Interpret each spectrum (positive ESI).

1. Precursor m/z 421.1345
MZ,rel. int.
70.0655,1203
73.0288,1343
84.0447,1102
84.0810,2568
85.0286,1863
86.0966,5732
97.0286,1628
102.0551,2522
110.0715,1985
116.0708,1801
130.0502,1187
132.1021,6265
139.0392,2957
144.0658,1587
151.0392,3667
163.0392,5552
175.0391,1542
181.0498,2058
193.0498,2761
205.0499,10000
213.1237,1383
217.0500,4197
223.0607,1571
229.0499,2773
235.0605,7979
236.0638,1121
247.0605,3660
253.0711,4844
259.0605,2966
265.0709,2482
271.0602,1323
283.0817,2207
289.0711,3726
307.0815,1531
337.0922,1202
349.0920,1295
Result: Losses from the precursor: C12H20O10 to 97.0286. Small ions: 144.0658 C6H10NO3+, 139.0392 C7H7O3+, 132.1021 C6H14NO2+, 130.0502 C5H8NO3+, 116.0708 C5H10NO2+, 110.0715 C5H8N3+, 102.0551 C4H8NO2+, 97.0286 C5H5O2+, 86.0966 C5H12N+, 85.0286 C4H5O2+, 84.0810 C5H10N+, 84.0447 C4H6NO+, 73.0288 C3H5O2+, 70.0655 C4H8N+. tR 0.4 min.

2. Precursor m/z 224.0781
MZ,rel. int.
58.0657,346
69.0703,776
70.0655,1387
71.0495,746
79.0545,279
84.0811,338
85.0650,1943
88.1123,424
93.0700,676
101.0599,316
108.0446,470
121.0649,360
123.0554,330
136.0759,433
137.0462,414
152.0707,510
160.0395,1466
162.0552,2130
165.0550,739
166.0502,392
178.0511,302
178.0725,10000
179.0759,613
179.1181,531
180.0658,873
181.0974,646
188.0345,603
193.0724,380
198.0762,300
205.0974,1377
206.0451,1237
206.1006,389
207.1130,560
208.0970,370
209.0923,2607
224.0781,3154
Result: Best ion formula, uncertain: C8H10N5O3+. The call may need more than this one scan. (p = 0.84). tR 0.4 min.
Fragment ions: m/z 69.0703 C5H9+ | m/z 70.0655 C4H8N+ | m/z 71.0495 C4H7O+ | m/z 85.0650 C5H9O+ | m/z 108.0446 C6H6NO+ | m/z 137.0462 C5H5N4O+ (C3H5NO2 lost) | m/z 178.0725 C7H8N5O+ (CH2O2 lost) | m/z 224.0781 C8H10N5O3+ precursor
Structure candidates for C8H9N5O3 [M+H]+, most likely first: 2-[(6-oxo-1,7-dihydropurin-2-yl)amino]propanoic acid, CC(Nc1nc2nc[nH]c2c(=O)[nH]1)C(=O)O, p=0.30 | N2-Carboxyethyl-guanine, O=C(O)CCNc1nc2nc[nH]c2c(=O)[nH]1, p=0.17 | something else, p=0.53

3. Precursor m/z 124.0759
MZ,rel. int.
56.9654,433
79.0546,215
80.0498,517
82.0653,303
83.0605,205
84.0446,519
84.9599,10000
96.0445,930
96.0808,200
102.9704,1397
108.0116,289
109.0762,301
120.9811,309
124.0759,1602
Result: Composition C7H10NO+; not identified further. May be an in-source fragment. tR 0.5 min.

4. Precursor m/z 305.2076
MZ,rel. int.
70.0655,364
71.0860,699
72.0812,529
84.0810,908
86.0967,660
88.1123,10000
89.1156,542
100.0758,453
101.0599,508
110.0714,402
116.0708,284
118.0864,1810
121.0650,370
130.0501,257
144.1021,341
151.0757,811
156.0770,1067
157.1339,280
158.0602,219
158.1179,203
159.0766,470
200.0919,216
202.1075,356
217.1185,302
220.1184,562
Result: Small ions: 118.0864 C5H12NO2+, 101.0599 C5H9O2+, 88.1123 C5H14N+, 86.0967 C5H12N+, 84.0810 C5H10N+, 72.0812 C4H10N+, 71.0860 C5H11+. Tentative formulas, best first: C14H29N2O5+ (score 0.45, explains 86%). tR 0.5 min.

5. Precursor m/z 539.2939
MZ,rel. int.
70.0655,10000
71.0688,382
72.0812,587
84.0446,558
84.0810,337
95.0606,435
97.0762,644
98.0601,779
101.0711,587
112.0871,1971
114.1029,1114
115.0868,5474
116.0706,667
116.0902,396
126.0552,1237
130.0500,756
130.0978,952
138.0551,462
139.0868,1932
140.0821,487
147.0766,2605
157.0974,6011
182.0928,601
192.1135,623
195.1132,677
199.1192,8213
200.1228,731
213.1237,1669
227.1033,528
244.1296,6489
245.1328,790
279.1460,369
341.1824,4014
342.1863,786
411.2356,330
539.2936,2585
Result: Small ions: 157.0974 C7H13N2O2+, 147.0766 C5H11N2O3+, 139.0868 C7H11N2O+, 130.0978 C5H12N3O+, 130.0500 C5H8NO3+, 126.0552 C6H8NO2+, 116.0706 C5H10NO2+, 115.0868 C5H11N2O+, 114.1029 C5H12N3+, 112.0871 C5H10N3+, 101.0711 C4H9N2O+, 98.0601 C5H8NO+, 97.0762 C5H9N2+, 84.0446 C4H6NO+, 72.0812 C4H10N+, 70.0655 C4H8N+. tR 0.6 min.

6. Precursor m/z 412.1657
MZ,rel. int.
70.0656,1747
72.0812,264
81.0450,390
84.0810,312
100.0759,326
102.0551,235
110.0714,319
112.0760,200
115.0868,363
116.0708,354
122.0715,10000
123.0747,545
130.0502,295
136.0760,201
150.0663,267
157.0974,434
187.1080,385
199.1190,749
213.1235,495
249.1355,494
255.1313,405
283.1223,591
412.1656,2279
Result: Small ions: 122.0715 C6H8N3+, 70.0656 C4H8N+. tR 0.6 min.

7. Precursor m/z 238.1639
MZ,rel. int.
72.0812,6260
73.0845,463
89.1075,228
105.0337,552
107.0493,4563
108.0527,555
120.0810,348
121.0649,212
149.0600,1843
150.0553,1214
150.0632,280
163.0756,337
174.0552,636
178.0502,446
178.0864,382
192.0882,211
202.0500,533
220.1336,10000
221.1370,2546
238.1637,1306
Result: C13H21N2O2+; most likely C13H20N2O2 as [M+H]+. No structure assigned. The selected precursor is its M+1 isotope peak. (p = 0.88). tR 0.7 min.

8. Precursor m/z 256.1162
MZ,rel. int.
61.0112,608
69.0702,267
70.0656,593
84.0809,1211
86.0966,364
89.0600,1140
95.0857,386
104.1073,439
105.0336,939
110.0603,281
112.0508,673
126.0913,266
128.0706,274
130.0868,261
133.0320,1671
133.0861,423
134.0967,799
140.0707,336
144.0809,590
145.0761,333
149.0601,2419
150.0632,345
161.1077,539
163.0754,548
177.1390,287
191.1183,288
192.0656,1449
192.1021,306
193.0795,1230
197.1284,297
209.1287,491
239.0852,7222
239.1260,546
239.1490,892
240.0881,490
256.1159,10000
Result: Composition C10H19NNaO5+; not identified further. This ion alone may not settle the call. tR 1.0 min.

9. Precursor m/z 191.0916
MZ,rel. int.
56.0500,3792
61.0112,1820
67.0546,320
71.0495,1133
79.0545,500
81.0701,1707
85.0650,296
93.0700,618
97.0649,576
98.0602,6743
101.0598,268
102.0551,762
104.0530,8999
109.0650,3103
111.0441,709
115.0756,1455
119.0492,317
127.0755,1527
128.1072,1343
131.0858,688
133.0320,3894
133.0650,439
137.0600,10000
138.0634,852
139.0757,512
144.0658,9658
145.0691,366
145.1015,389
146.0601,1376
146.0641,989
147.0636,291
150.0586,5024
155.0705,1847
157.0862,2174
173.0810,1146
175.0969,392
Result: Composition C8H15O5+; not identified further. This ion alone may not settle the call. Some main peaks are unassigned, so the spectrum may be mixed. tR 1.1 min.

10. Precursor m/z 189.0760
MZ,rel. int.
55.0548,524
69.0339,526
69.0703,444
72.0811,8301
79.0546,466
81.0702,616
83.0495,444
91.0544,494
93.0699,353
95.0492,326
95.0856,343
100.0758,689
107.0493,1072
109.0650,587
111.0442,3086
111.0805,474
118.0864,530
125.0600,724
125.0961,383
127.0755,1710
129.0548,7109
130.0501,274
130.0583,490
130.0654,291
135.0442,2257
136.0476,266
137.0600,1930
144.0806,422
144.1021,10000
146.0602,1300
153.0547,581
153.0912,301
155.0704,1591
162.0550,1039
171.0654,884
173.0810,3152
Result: Composition C8H13O5+; not identified further. tR 1.2 min.

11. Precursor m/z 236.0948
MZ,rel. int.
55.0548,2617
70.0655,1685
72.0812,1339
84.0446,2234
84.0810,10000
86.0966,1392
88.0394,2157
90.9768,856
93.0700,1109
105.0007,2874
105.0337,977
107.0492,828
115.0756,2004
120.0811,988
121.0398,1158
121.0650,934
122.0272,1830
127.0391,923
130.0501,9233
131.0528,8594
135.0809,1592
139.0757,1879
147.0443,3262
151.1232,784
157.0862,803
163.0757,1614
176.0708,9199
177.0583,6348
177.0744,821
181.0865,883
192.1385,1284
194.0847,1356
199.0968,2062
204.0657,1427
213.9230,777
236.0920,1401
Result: Best ion formula, uncertain: C12H14NO4+. (p = 0.81). tR 1.2 min.
Fragment ions: m/z 55.0548 C4H7+ | m/z 70.0655 C4H8N+ | m/z 72.0812 C4H10N+ | m/z 84.0446 C4H6NO+ | m/z 84.0810 C5H10N+ | m/z 88.0394 C3H6NO2+ | m/z 93.0700 C7H9+ | m/z 105.0337 C7H5O+ | m/z 107.0492 C7H7O+ | m/z 115.0756 C6H11O2+ | m/z 120.0811 C8H10N+ | m/z 121.0650 C8H9O+ | m/z 127.0391 C6H7O3+ | m/z 130.0501 C5H8NO3+ | m/z 135.0809 C9H11O+ | m/z 139.0757 C8H11O2+ (C4H3NO2 lost) | m/z 147.0443 C9H7O2+ (C3H7NO2 lost) | m/z 163.0757 C10H11O2+ (C2H3NO2 lost) | m/z 176.0708 C10H10NO2+ (C2H4O2 lost) | m/z 181.0865 C10H13O3+ (C2HNO lost) | m/z 204.0657 C11H10NO3+ (CH4O lost) | m/z 236.0920 C12H14NO4+ precursor

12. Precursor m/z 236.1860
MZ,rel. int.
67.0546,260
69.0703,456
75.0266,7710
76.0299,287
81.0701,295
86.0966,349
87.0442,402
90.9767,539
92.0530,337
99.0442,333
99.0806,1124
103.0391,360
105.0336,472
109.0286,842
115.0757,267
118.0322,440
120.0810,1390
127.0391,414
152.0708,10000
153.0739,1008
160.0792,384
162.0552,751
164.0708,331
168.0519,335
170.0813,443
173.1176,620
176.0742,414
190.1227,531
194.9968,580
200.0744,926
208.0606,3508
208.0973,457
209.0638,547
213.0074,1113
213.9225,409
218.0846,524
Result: Unknown. tR 1.5 min.

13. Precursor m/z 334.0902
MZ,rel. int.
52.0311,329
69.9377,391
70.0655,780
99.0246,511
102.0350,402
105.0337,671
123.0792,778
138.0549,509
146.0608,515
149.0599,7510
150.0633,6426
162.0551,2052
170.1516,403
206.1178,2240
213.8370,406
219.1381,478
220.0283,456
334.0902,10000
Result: Small ions: 138.0549 C7H8NO2+, 70.0655 C4H8N+. tR 1.5 min.

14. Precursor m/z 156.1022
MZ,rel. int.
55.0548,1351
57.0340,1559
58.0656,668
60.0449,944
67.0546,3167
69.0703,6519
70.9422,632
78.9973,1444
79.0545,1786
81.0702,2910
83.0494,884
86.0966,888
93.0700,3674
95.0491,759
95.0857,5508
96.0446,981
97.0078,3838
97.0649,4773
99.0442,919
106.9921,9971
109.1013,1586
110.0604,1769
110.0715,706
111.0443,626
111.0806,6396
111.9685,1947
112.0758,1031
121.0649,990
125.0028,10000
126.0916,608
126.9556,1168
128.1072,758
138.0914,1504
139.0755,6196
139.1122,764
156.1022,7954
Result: C8H14NO2+; most likely C8H13NO2 as [M+H]+. No structure assigned. (p = 0.78). tR 1.6 min.
Fragment ions: m/z 55.0548 C4H7+ | m/z 57.0340 C3H5O+ (C5H9NO lost) | m/z 58.0656 C3H8N+ (C5H6O2 lost) | m/z 60.0449 C2H6NO+ (C6H8O lost) | m/z 67.0546 C5H7+ (C3H7NO2 lost) | m/z 69.0703 C5H9+ (C3H5NO2 lost) | m/z 79.0545 C6H7+ (C2H7NO2 lost) | m/z 81.0702 C6H9+ (C2H5NO2 lost) | m/z 83.0494 C5H7O+ (C3H7NO lost) | m/z 86.0966 C5H12N+ (C3H2O2 lost) | m/z 93.0700 C7H9+ (CH5NO2 lost) | m/z 95.0491 C6H7O+ (C2H7NO lost) | m/z 95.0857 C7H11+ (CH3NO2 lost) | m/z 96.0446 C5H6NO+ (C3H8O lost) | m/z 97.0649 C6H9O+ (C2H5NO lost) | m/z 99.0442 C5H7O2+ (C3H7N lost) | m/z 110.0604 C6H8NO+ (C2H6O lost) | m/z 111.0443 C6H7O2+ (C2H7N lost) | m/z 111.0806 C7H11O+ (CH3NO lost) | m/z 112.0758 C6H10NO+ (C2H4O lost) | m/z 121.0649 C8H9O+ (H2O + NH3 lost) | m/z 126.0916 C7H12NO+ (CH2O lost) | m/z 128.1072 C7H14NO+ (CO lost) | m/z 138.0914 C8H12NO+ (H2O lost) | m/z 139.0755 C8H11O2+ (NH3 lost) | m/z 156.1022 C8H14NO2+ precursor

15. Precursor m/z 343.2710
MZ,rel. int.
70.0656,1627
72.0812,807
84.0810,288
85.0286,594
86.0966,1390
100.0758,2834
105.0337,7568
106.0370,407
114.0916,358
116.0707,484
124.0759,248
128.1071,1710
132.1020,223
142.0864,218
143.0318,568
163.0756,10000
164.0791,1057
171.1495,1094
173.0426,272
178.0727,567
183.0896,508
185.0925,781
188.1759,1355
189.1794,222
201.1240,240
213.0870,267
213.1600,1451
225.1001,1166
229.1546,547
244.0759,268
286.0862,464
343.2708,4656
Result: Small ions: 171.1495 C9H19N2O+, 128.1071 C7H14NO+, 100.0758 C5H10NO+, 86.0966 C5H12N+, 85.0286 C4H5O2+, 72.0812 C4H10N+, 70.0656 C4H8N+. Tentative formulas, best first: C17H35N4O3+ (score 0.34, explains 82%). tR 1.6 min.

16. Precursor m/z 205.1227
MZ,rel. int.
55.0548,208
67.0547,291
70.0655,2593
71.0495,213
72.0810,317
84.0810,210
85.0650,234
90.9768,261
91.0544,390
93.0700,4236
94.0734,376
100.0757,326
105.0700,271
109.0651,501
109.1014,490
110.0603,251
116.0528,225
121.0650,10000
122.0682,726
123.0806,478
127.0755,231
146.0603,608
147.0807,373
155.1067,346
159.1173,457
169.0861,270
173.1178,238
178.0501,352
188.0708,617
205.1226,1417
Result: Small ions: 121.0650 C8H9O+, 109.0651 C7H9O+, 93.0700 C7H9+, 70.0655 C4H8N+. tR 1.6 min.

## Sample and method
Organism: Mus musculus
MS platform: Q Exactive
Study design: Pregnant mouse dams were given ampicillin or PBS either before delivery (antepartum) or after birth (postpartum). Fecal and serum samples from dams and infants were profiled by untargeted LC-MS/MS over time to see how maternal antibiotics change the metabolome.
This injection: method: C18 positive mode DDA Q Exactive; material: feces
Data set: Maternal Infant Mouse Antibiotics
Tags: antibiotics, milk
MassIVE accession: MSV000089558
